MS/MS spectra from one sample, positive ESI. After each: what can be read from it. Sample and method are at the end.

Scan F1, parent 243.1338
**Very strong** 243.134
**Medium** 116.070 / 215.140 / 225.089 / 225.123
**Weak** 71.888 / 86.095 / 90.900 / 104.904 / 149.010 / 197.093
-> Ion formula probably C11H19N2O4+. Another ion of the same compound would help confirm this. Retention time: 64 s.

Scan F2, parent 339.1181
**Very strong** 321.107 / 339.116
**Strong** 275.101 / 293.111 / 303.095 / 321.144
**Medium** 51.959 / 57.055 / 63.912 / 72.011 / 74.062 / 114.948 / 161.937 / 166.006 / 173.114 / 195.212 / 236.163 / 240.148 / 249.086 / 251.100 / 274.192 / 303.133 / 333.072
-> The ion is C15H19N2O7+. This scan alone may not settle the call. Retention time: 79 s.

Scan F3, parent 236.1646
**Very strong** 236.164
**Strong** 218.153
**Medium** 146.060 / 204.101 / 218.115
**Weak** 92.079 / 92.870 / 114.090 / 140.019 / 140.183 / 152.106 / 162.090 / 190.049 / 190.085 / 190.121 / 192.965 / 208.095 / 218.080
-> The ion is C14H22NO2+. This scan alone may not settle the call. Retention time: 255 s.

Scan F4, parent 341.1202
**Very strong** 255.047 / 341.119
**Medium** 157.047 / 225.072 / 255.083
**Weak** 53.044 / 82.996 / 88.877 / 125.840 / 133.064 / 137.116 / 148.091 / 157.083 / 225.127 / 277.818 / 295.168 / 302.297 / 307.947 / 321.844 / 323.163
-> Tentative formulas, best first: C14H22NaO8+ (score 0.19, explains 48%). Retention time: 539 s.

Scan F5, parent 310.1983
**Very strong** 310.199 [precursor]
**Strong** 112.037 [C3H7NNaO2+] / 239.161 [C12H24NaO3+ (C3H5NO lost)]
**Weak** 61.078 / 65.055 / 66.034 [C4H4N+] / 71.072 / 121.152 / 144.037 / 151.887 / 186.122 / 221.086 / 221.150 [C12H22NaO2+ (C3H7NO2 lost)] / 269.115 / 287.779 / 292.188 [C15H27NNaO3+ (H2O lost)] / 294.213
-> Ion formula probably C15H29NNaO4+. Retention time: 693 s.

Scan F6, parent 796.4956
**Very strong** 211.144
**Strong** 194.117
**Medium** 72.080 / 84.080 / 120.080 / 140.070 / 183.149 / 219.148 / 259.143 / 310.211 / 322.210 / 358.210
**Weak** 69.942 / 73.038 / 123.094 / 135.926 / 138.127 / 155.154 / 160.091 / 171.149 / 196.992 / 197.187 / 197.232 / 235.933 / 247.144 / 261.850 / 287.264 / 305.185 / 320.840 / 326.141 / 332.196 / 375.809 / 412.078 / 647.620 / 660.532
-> By mass alone: 140.070 C7H10NO2+, 120.080 C8H10N+, 84.080 C5H10N+, 72.080 C4H10N+. Retention time: 717 s.

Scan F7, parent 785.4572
**Very strong** 248.201 [C16H26NO+] / 387.264 [C23H35N2O3+] / 405.274 [C23H37N2O4+] / 707.427 [C41H59N2O8+ (C2H6O3 lost)] / 767.445 [C43H63N2O10+ (H2O lost)] / 785.459 [precursor]
**Strong** 98.096 [C6H12N+] / 208.169 [C13H22NO+] / 230.189 [C16H24N+] / 265.227 [C16H29N2O+] / 345.255 / 357.253 [C22H33N2O2+] / 369.254 [C23H33N2O2+] / 375.264 [C22H35N2O3+] / 671.403 [C41H55N2O6+] / 689.417 / 708.425 / 725.431
**Medium** 88.950 / 126.128 [C8H16N+] / 137.121 / 138.128 [C9H16N+] / 162.796 / 224.116 / 246.185 [C16H24NO+] / 249.202 / 264.096 / 398.838 / 423.287 [C28H39O3+] / 429.282 [C23H41O7+] / 440.012 / 525.331 [C31H45N2O5+] / 587.480 [C41H63O2+] / 690.412 [C42H58O8+•] / 749.432 / 768.451 [C43H64N2O10+•]
-> Ion formula probably C43H65N2O11+. Retention time: 763 s.

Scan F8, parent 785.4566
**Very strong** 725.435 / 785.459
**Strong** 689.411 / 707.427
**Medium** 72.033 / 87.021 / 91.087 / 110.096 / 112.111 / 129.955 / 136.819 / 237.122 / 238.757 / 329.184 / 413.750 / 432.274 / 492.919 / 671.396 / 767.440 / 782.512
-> Losses from the precursor: C2H4O2 to 725.435. By mass alone: 112.111 C7H14N+, 91.087 C3H11N2O+. Retention time: 814 s.

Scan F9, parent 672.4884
**Very strong** 115.075 [C6H11O2+]
**Strong** 59.049 [C3H7O+] / 97.064 [C6H9O+]
**Medium** 52.045 / 62.989 / 67.895 / 69.070 [C5H9+] / 117.090 [C6H13O2+] / 135.833 / 151.032 / 191.883 / 222.036 / 316.994 / 395.909 / 396.752 / 406.325 / 435.166 / 436.320 / 450.976 / 481.686 / 631.960
-> C33H70NO12+; most likely C33H66O12 as [M+NH4]+. No structure assigned. Class: Organooxygen compounds. This scan alone may not settle the call. Retention time: 1037 s.

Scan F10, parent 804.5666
**Very strong** 117.054 [C5H9O3+]
**Strong** 89.059 [C4H9O2+] / 133.086 [C6H13O3+]
**Medium** 161.081 [C7H13O4+]
**Weak** 54.068 / 65.972 / 70.946 / 72.021 / 84.968 / 87.044 / 101.052 / 130.086 / 193.227 / 286.933 / 288.111 / 366.157 / 433.131 / 520.150 / 598.321 / 618.660 / 730.168 / 783.013
-> Ion formula probably C39H82NO15+. Retention time: 1187 s.

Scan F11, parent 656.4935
**Very strong** 117.054 [C5H9O3+]
**Strong** 89.059 [C4H9O2+] / 133.085 [C6H13O3+]
**Medium** 59.049 [C3H7O+] / 70.068 / 75.097 / 102.934 / 107.931 / 144.973 / 161.910 / 164.932 / 177.111 [C8H17O4+] / 206.205 / 279.965 / 520.636 / 634.221
**Weak** 62.020
-> Ion formula probably C33H70NO11+. This spectrum alone may not be enough to confirm it. Retention time: 1197 s.

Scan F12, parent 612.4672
**Very strong** 117.054 [C5H9O3+]
**Strong** 89.059 [C4H9O2+]
**Medium** 59.049 [C3H7O+] / 133.086 [C6H13O3+] / 137.172 / 159.941 / 161.080 [C7H13O4+]
**Weak** 59.982 / 61.023 / 97.018 / 113.946 / 123.874 / 202.930 / 232.163 / 346.663 / 347.752 / 363.349 / 575.478
-> Ion formula probably C31H66NO10+. This spectrum alone may not be enough to confirm it. Retention time: 1198 s.

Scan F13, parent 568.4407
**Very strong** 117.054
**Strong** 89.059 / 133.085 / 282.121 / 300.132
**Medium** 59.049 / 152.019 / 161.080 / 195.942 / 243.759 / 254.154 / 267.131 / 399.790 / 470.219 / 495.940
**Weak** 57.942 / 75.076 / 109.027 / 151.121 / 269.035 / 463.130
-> Tentative formulas, best first: C29H62NO9+ (score 0.55, explains 52%). Assuming C29H62NO9+: fragments: 254.154 C17H20NO+, 161.080 C7H13O4+, 152.019 C3H6NO6+, 133.085 C6H13O3+, 117.054 C5H9O3+, 89.059 C4H9O2+, 59.049 C3H7O+. Retention time: 1203 s.

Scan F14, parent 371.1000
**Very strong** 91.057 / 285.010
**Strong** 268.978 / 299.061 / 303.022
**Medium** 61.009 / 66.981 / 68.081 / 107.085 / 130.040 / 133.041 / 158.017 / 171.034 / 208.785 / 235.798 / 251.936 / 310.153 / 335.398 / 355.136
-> Likely siloxane background ion. Retention time: 1219 s.

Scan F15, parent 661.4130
**Very strong** 476.272 [C23H39N3NaO6+] / 589.355 [C29H50N4NaO7+ (C4H8O lost)] / 661.412 [precursor]
**Strong** 222.110 [C10H17NNaO3+] / 277.151 / 335.194 [C16H28N2NaO4+] / 349.209 [C17H30N2NaO4+] / 377.204 [C18H30N2NaO5+] / 462.255 [C22H37N3NaO6+] / 548.330
**Medium** 150.052 [C6H9NNaO2+] / 263.136 [C12H20N2NaO3+] / 353.204 [C16H30N2NaO5+] / 363.188 [C17H28N2NaO5+] / 430.267 [C22H37N3NaO4+] / 435.245 / 449.261 / 458.261 [C23H37N3NaO5+] / 478.252 / 502.324 [C26H45N3NaO5+] / 534.312 [C26H45N3NaO7+] / 543.346
**Weak** 81.118 / 134.108 / 140.880 / 147.825 / 220.064 / 261.191 / 276.827 / 326.274 / 330.043 / 407.217 / 543.459 / 591.742
-> C33H58N4NaO8+; most likely C33H58N4O8 as [M+Na]+. No structure assigned. Retention time: 1220 s.
Chance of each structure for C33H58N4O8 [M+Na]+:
  Sporidesmolide-I, CC(C)CC1N=C(O)C(C(C)C)N=C(O)C(C(C)C)OC(=O)C(CC(C)C)N(C)C(=O)C(C(C)C)N=C(O)C(C(C)C)OC1=O, p=16%
  CC(C)CC1NC(=O)C(C(C)C)NC(=O)CC(C)COC(=O)C(CC(C)C)N(C)C(=O)C(C(C)C)NC(=O)C(C(C)C)OC1=O, p=14%
  none of these, p=70%

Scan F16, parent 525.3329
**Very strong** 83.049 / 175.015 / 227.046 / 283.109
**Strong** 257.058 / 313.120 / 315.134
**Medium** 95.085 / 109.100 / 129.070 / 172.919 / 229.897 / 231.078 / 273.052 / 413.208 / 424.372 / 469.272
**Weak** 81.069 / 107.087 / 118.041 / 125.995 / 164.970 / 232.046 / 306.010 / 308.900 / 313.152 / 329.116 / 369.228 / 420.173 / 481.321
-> By mass alone: 129.070 C10H9+, 95.085 C7H11+, 83.049 C5H7O+. Retention time: 1313 s.

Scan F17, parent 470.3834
**Very strong** 90.055 [C3H8NO2+]
**Strong** 69.069 [C5H9+] / 111.117 [C8H15+] / 200.164 [C11H22NO2+] / 254.211 [C15H28NO2+]
**Medium** 54.969 / 59.943 / 61.914 / 83.048 [C5H7O+] / 109.100 [C8H13+] / 152.024 / 161.147 / 175.015 / 186.225 / 216.782 / 219.071 / 227.044 / 228.047 / 260.712 / 271.823
-> Ion formula probably C27H52NO5+. Retention time: 1313 s.
Chance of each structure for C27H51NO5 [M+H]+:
  2-[[(3R)-3-decanoyloxytetradecanoyl]amino]propanoic acid, CCCCCCCCCCCC(CC(=O)NC(C)C(=O)O)OC(=O)CCCCCCCCC, p=12%
  none of these, p=88%

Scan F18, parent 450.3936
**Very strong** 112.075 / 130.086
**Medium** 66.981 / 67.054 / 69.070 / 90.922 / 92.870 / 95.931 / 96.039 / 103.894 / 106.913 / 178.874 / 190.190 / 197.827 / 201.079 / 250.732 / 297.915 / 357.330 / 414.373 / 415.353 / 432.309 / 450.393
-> Losses from the precursor: 2 H2O to 414.373. By mass alone: 130.086 C6H12NO2+, 112.075 C6H10NO+, 69.070 C5H9+, 67.054 C5H7+. Tentative formulas, best first: C28H52NO3+ (score 0.38, explains 37%). Retention time: 1324 s.

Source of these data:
Source given for the study: environmental samples
Acquired on: Q Exactive
Preparation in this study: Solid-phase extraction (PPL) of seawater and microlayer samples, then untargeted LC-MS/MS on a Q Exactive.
Setting: seaspray mesocosm
Material: sea surface microlayer
Extract: solid-phase extraction (PPL)
Study: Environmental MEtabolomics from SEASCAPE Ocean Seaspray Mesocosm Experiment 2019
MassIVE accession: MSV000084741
